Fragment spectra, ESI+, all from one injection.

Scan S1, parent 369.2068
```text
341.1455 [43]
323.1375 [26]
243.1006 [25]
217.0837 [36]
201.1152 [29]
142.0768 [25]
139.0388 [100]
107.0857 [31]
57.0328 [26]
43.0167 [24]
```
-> Tentative composition C23H29O4+. (p = 0.57). Retention 8.3 min.
Peaks: 43.0167 C2H3O+; 57.0328 C3H5O+; 107.0857 C8H11+; 139.0388 C7H7O3+; 142.0768 C11H10+•; 217.0837 C13H13O3+ (C10H16O lost); 243.1006 C15H15O3+ (C8H14O lost)

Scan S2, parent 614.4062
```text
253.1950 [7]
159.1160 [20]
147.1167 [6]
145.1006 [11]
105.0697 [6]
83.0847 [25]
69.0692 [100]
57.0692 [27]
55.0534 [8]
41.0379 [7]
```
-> Ranked ion formulas (unconfirmed): C36H56NO7+ 0.60. If C36H56NO7+: assigned ions: 253.1950 C19H25+, 159.1160 C12H15+, 147.1167 C11H15+, 145.1006 C11H13+, 105.0697 C8H9+, 83.0847 C6H11+, 69.0692 C5H9+, 57.0692 C4H9+, 55.0534 C4H7+, 41.0379 C3H5+. Retention 8.7 min.

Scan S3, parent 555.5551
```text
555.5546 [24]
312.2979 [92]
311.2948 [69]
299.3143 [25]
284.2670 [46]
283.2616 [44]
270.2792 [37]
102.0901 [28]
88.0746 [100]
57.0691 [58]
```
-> Tentative composition C35H72NO3+. The selected precursor is its M+1 isotope peak. (p = 0.84). Retention 9.8 min.

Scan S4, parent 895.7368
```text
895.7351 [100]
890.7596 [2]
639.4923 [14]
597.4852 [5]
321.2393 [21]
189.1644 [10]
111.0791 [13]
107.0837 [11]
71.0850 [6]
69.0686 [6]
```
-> Fragments with one fitting formula: 71.0850 C5H11+, 69.0686 C5H9+. Retention 11.9 min.

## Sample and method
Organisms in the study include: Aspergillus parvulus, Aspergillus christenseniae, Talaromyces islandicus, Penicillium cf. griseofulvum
Acquired on: 6545 Q-TOF LC/MS
Title: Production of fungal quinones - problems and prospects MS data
